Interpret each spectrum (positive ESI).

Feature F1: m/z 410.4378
- 410.4347|1.00 [precursor]
- 392.4249|0.42 [C27H54N+ (H2O lost)]
- 354.3729|0.20 [C23H48NO+ (C4H8 lost)]
- 354.2646|0.11
- 368.3884|0.05 [C24H50NO+ (C3H6 lost)]
- 123.1168|0.03 [C9H15+]
- 353.2611|0.03
- 114.0913|0.03 [C6H12NO+]
- 97.1012|0.02 [C7H13+]
- 154.1226|0.02
- 352.3581|0.02 [C23H46NO+ (C4H10 lost)]
- 109.1013|0.02 [C8H13+]
- 111.1169|0.02 [C8H15+]
- 95.0856|0.02 [C7H11+]
- 392.3608|0.02
- 382.4046|0.02 [C25H52NO+ (C2H4 lost)]
- 298.1996|0.02
Annotation?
Likely formula C27H55NO ([M+H]+, ion C27H56NO+). Confidence 0.86. RT 2061 s.

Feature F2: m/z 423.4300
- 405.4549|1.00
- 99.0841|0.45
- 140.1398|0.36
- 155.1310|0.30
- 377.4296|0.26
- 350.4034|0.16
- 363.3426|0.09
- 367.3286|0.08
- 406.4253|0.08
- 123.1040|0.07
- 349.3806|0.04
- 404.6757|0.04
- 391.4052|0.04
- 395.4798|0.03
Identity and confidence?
Best ion formula, uncertain: C27H55N2O+. This scan alone may not settle the call. Some main peaks are unassigned, so the spectrum may be mixed. RT 2094 s.

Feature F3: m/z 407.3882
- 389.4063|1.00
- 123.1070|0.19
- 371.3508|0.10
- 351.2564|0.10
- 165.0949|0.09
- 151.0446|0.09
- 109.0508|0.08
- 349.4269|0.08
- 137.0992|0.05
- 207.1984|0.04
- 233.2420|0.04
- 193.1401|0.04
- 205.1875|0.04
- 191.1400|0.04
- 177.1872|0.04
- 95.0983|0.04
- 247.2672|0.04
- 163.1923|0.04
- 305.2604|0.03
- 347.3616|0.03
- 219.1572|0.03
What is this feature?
Ion formula C27H51O2+; adduct and structure open. This scan alone may not settle the call. Some main peaks are unassigned, so the spectrum may be mixed. RT 2082 s.

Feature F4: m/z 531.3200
- 419.1982|1.00 [C23H32O5P+]
- 475.2606|0.34 [C27H40O5P+ (C4H8 lost)]
- 363.1649|0.27
- 307.1093|0.05 [C16H20O4P+]
- 213.0310|0.04 [C9H10O4P+]
- 292.2017|0.04
- 269.0937|0.04
- 531.3208|0.04 [precursor]
What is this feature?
Best ion formula, uncertain: C31H48O5P+. Confidence 0.62. RT 2046 s.

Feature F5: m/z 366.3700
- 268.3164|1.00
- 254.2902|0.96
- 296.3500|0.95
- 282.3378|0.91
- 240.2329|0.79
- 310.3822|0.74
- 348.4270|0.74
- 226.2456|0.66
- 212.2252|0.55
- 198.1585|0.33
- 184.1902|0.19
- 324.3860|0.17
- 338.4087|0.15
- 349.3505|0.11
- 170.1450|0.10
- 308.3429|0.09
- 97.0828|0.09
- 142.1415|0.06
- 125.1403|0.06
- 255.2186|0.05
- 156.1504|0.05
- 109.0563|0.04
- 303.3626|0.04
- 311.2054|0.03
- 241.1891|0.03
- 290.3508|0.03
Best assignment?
Ion formula C24H48NO+; adduct and structure open. This scan alone may not settle the call. Some main peaks are unassigned, so the spectrum may be mixed. RT 2049 s.

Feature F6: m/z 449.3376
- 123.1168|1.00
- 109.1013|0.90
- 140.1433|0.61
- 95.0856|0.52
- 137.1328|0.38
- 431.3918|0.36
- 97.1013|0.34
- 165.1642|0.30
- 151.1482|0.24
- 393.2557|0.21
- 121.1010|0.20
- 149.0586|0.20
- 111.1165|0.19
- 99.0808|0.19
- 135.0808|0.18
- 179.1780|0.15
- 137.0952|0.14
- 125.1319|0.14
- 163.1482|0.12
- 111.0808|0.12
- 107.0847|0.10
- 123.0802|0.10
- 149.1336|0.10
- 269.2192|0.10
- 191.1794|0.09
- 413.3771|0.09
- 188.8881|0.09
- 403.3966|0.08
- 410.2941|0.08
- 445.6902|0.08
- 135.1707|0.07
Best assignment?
Low-mass fragments fit 165.1642 C12H21+, 163.1482 C12H19+, 151.1482 C11H19+, 140.1433 C9H18N+, 137.1328 C10H17+, 125.1319 C9H17+, 123.1168 C9H15+, 121.1010 C9H13+, 111.1165 C8H15+, 109.1013 C8H13+, 97.1013 C7H13+, 95.0856 C7H11+. Tentative formulas, best first: C26H45N2O4+ 0.41. RT 2075 s.

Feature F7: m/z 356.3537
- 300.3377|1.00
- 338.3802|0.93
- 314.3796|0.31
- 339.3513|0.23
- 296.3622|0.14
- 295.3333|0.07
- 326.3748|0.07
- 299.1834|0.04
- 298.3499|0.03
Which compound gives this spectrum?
Ion formula C22H46NO2+; adduct and structure open. This scan alone may not settle the call. RT 2096 s.

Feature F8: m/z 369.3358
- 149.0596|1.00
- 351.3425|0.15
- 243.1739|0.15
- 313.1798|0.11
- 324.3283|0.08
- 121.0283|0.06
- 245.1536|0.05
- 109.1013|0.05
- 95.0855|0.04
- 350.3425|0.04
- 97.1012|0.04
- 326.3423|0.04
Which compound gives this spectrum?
Tentative formulas, best first: C23H45O3+ 0.25. RT 2078 s.

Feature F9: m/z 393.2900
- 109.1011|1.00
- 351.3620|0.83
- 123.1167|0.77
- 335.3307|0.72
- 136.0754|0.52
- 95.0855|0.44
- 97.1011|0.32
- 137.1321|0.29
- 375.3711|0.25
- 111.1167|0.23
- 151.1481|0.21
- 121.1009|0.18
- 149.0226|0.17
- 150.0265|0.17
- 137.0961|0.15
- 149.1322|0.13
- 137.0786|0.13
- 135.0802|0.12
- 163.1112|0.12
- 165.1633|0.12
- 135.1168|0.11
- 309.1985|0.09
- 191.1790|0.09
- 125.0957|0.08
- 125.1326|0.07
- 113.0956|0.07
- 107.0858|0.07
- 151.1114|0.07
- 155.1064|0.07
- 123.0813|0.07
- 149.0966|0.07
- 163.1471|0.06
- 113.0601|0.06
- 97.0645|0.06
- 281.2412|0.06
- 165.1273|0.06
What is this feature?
Low-mass fragments fit 165.1633 C12H21+, 151.1481 C11H19+, 149.1322 C11H17+, 149.0966 C10H13O+, 137.1321 C10H17+, 135.1168 C10H15+, 125.1326 C9H17+, 123.1167 C9H15+, 123.0813 C8H11O+, 121.1009 C9H13+, 113.0601 C6H9O2+, 111.1167 C8H15+, 109.1011 C8H13+, 107.0858 C8H11+, 97.1011 C7H13+, 95.0855 C7H11+. RT 2039 s.

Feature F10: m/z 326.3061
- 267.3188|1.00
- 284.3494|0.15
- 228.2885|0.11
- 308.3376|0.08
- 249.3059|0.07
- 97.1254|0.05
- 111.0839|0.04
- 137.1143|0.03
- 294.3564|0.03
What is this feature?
Best ion formula, uncertain: C20H40NO2+. Some main peaks are unassigned, so the spectrum may be mixed. RT 2094 s.

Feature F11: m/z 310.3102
- 310.3101|1.00 [precursor]
- 241.2346|0.03
- 97.1010|0.03 [C7H13+]
- 111.1167|0.02 [C8H15+]
- 227.2197|0.02
- 95.0854|0.02 [C7H11+]
- 109.1012|0.02 [C8H13+]
- 213.2039|0.01
- 123.1164|0.01 [C9H15+]
- 255.2511|0.01
- 226.2158|0.01 [C14H28NO+ (C6H12 lost)]
- 185.1747|0.01
- 184.1693|0.01 [C11H22NO+]
- 199.1872|0.01
- 135.1168|0.01 [C10H15+]
- 121.1008|0.01 [C9H13+]
- 212.2012|0.01 [C13H26NO+ (C7H14 lost)]
- 209.1911|0.01 [C14H25O+]
- 112.1195|0.01
- 171.1566|0.01
- 106.9078|0.01
- 137.1316|0.01 [C10H17+]
- 254.2432|0.01
- 163.1459|0.01
- 149.1332|0.01 [C11H17+]
- 275.2763|0.01
- 125.0955|0.01 [C8H13O+]
- 155.1420|0.01 [C10H19O+]
- 109.9851|0.01
- 216.8860|0.01
- 104.8835|0.01
- 156.1389|0.01 [C9H18NO+]
What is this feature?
Likely formula C20H39NO ([M+H]+, ion C20H40NO+). Confidence 0.77. RT 2084 s.

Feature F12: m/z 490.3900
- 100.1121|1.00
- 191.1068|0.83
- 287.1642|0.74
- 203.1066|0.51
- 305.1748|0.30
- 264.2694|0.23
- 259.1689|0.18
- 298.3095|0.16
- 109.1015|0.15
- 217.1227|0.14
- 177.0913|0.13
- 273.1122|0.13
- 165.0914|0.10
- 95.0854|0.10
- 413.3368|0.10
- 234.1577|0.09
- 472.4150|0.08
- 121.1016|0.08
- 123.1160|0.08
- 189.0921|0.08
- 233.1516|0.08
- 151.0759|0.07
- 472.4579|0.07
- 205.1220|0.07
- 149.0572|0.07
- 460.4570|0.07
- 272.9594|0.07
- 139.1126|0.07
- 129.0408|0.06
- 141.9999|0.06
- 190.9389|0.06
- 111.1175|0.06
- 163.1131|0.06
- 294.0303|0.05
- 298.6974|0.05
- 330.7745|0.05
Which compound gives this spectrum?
Low-mass fragments fit 139.1126 C9H15O+, 121.1016 C9H13+, 111.1175 C8H15+, 109.1015 C8H13+, 100.1121 C6H14N+, 95.0854 C7H11+. Tentative formulas, best first: C30H52NO4+ 0.36. RT 2043 s.

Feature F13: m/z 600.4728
- 264.2680|1.00 [C18H34N+]
- 133.0858|0.47
- 140.1433|0.23 [C9H18N+]
- 502.5003|0.12 [C34H64NO+ (H3PO4 lost)]
- 100.1123|0.12 [C6H14N+]
- 287.9812|0.10
- 537.4402|0.10 [C33H62O3P+ (CH5NO2 lost)]
- 258.8058|0.10
- 237.8073|0.09
- 461.3950|0.09
- 159.9461|0.08
What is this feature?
Likely the lipid CerP 34:1;O2 (C34H68NO6P, [M+H-H2O]+). Confidence 0.70. RT 2050 s.

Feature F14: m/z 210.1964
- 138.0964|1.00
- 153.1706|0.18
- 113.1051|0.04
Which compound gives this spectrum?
Ion formula C12H24N3+; adduct and structure open. This scan alone may not settle the call. Some main peaks are unassigned, so the spectrum may be mixed. RT 2089 s.

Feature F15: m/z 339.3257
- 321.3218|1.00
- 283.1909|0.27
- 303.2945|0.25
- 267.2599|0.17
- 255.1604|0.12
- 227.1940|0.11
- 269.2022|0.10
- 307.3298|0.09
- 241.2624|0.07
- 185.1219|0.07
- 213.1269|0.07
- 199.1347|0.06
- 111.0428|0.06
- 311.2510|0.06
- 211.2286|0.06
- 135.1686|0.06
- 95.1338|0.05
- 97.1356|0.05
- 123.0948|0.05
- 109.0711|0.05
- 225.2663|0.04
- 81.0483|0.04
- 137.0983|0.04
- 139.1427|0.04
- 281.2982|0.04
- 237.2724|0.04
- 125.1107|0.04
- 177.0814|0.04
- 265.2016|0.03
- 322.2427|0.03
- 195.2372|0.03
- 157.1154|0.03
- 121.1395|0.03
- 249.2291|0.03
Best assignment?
Best ion formula, uncertain: C22H43O2+. Some main peaks are unassigned, so the spectrum may be mixed. RT 2081 s.

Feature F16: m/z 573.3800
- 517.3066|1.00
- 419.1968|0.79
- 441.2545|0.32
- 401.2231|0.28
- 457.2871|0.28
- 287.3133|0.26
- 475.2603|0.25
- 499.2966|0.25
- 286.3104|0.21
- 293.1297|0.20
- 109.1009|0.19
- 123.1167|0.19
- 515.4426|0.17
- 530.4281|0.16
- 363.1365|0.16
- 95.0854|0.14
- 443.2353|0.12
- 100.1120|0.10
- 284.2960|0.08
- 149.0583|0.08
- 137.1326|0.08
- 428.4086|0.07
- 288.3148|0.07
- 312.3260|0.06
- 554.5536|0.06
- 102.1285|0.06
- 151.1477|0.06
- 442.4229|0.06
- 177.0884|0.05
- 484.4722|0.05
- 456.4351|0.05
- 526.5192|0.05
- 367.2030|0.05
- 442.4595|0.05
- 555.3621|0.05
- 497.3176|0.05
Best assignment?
Low-mass fragments fit 151.1477 C11H19+, 137.1326 C10H17+, 123.1167 C9H15+, 109.1009 C8H13+, 102.1285 C6H16N+, 100.1120 C6H14N+, 95.0854 C7H11+. RT 2060 s.

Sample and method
Organism: Homo sapiens
Instrument: LTQ Orbitrap Velos
Sample metadata: method: lipidomics LC-MS/MS positive mode, HSS T3 column, LTQ Orbitrap Velos; time: 36 h; material: primary human airway epithelial cells; treatment: mock infection
Study: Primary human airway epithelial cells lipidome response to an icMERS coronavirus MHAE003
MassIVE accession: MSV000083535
